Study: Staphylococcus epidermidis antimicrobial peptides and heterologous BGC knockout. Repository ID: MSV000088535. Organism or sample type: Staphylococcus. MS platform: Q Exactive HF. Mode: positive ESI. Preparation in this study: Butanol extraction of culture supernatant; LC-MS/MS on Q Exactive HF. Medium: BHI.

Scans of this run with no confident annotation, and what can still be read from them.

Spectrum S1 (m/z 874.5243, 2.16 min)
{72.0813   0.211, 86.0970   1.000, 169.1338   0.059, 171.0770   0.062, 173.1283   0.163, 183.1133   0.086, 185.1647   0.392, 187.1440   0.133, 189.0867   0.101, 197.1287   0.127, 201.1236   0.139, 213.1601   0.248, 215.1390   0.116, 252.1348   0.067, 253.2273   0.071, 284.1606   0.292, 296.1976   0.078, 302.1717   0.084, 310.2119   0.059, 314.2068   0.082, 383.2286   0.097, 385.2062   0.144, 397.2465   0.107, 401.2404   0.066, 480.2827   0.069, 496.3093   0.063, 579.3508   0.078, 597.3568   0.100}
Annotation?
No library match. No formula scored well. By mass alone: 171.0770 C7H11N2O3+, 169.1338 C9H17N2O+, 86.0970 C5H12N+, 72.0813 C4H10N+.

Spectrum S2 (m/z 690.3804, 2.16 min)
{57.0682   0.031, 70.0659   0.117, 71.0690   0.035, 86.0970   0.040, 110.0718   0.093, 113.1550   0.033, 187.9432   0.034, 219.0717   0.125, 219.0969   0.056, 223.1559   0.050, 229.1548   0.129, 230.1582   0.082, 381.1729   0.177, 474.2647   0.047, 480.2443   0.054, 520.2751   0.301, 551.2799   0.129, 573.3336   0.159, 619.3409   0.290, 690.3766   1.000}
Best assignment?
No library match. No formula scored well. By mass alone: 110.0718 C5H8N3+, 86.0970 C5H12N+.

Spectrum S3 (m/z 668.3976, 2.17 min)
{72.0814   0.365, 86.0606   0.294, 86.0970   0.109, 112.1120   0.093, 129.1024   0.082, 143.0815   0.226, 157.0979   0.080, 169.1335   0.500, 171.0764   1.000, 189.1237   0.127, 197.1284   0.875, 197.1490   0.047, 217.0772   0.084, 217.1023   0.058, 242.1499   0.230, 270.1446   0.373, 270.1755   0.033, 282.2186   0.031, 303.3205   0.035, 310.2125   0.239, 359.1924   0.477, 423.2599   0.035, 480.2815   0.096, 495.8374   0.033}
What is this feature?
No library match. No formula scored well. By mass alone: 171.0764 C7H11N2O3+, 169.1335 C9H17N2O+, 157.0979 C7H13N2O2+, 143.0815 C6H11N2O2+, 129.1024 C6H13N2O+, 112.1120 C7H14N+, 86.0970 C5H12N+, 86.0606 C4H8NO+, 72.0814 C4H10N+.

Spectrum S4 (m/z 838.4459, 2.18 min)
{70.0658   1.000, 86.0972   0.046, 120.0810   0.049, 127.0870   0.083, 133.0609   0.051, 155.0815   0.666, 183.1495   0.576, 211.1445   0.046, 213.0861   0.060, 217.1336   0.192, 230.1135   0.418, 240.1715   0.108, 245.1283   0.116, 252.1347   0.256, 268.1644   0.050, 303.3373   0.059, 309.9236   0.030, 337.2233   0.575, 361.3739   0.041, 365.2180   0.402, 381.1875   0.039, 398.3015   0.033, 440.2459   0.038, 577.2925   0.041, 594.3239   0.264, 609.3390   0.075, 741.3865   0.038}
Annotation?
Tentatively CCC(C)C(NC(=O)C1CCCN1C(=O)CNC(=O)C1CCCN1C(=O)C(Cc1ccccc1)NC(=O)C1CCCN1)C(=O)N1CCCC1C(=O)NC(CC(N)=O)C(=O)O or a related isomer (C41H59N9O10, [M+H]+). Confidence 0.51.
Assigned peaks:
  70.0658: C4H8N+
  86.0972: C5H12N+
  120.0810: C8H10N+
  127.0870: C6H11N2O+
  133.0609: C4H9N2O3+
  155.0815: C7H11N2O2+
  183.1495: C10H19N2O+
  211.1445: C11H19N2O2+
  217.1336: C13H17N2O+
  230.1135: C9H16N3O4+
  240.1715: C12H22N3O2+
  245.1283: C14H17N2O2+
  252.1347: C12H18N3O3+
  268.1644: C9H18N9O+
  365.2180: C17H33O8+
  577.2925: C33H41N2O7+
Candidates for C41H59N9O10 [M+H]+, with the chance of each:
  0.42 CCC(C)C(NC(=O)C1CCCN1C(=O)CNC(=O)C1CCCN1C(=O)C(Cc1ccccc1)NC(=O)C1CCCN1)C(=O)N1CCCC1C(=O)NC(CC(N)=O)C(=O)O
  0.03 CC(C)CC(NC(=O)C1CCCN1C(=O)CNC(=O)C1CCCN1C(=O)C(Cc1ccccc1)NC(=O)C1CCCN1)C(=O)N1CCCC1C(=O)NC(CC(N)=O)C(=O)O (in silico)
  0.55 other

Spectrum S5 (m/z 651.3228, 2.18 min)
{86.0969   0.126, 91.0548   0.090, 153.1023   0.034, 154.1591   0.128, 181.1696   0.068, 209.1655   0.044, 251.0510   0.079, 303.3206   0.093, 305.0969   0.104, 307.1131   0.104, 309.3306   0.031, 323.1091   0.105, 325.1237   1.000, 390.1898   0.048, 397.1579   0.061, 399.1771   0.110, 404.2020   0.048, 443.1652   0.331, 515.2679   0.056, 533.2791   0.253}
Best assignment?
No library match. No formula scored well. By mass alone: 154.1591 C10H20N+, 91.0548 C7H7+, 86.0969 C5H12N+.

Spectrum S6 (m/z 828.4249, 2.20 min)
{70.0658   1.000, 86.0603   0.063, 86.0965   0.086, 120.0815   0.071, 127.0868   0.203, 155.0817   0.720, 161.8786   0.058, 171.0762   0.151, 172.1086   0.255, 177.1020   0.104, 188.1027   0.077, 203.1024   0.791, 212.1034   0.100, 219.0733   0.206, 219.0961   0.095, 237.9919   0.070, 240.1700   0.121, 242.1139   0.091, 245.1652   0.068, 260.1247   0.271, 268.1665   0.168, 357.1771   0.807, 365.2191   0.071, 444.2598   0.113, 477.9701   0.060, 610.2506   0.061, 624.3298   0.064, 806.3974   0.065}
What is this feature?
C39H58N9O11+; most likely C39H57N9O11 as [M+H]+. No structure assigned. Likely class: Polypeptides. Confidence 0.82.
Assigned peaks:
  70.0658: C4H8N+
  86.0603: C4H8NO+
  86.0965: C5H12N+
  120.0815: C8H10N+
  127.0868: C6H11N2O+
  155.0817: C7H11N2O2+
  171.0762: C7H11N2O3+
  172.1086: C7H14N3O2+
  177.1020: C10H13N2O+
  188.1027: C7H14N3O3+
  203.1024: C8H15N2O4+
  212.1034: C9H14N3O3+
  219.0733: C6H11N4O5+
  240.1700: C10H20N6O+•
  242.1139: C10H16N3O4+
  245.1652: C15H21N2O+
  260.1247: C10H18N3O5+
  268.1665: C13H22N3O3+
  365.2191: C18H29N4O4+
  444.2598: C22H38NO8+
  624.3298: C34H46N3O8+

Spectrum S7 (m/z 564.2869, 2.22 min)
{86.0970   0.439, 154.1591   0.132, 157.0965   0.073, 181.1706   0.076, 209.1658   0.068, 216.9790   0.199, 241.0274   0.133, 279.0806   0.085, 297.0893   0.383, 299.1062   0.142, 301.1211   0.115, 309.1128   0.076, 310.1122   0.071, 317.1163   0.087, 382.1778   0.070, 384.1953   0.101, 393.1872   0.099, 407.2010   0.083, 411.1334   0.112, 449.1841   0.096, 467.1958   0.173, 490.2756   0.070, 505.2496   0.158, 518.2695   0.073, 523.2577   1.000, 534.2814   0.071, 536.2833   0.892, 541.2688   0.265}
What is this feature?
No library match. No formula scored well. By mass alone: 154.1591 C10H20N+, 86.0970 C5H12N+.

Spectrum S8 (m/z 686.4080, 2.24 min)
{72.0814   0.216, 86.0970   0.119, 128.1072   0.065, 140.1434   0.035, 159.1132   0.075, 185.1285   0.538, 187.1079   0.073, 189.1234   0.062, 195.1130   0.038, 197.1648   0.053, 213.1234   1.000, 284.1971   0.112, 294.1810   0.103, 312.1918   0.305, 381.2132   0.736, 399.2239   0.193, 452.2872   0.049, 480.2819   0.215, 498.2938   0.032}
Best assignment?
Tentative composition C31H56N7O10+. The call may need more than this one scan. Confidence 0.58.
Assigned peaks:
  72.0814: C4H10N+
  86.0970: C5H12N+
  128.1072: C7H14NO+
  159.1132: C7H15N2O2+
  185.1285: C9H17N2O2+
  187.1079: C8H15N2O3+
  189.1234: C8H17N2O3+
  197.1648: C11H21N2O+
  213.1234: C10H17N2O3+
  284.1971: C14H26N3O3+
  312.1918: C15H26N3O4+
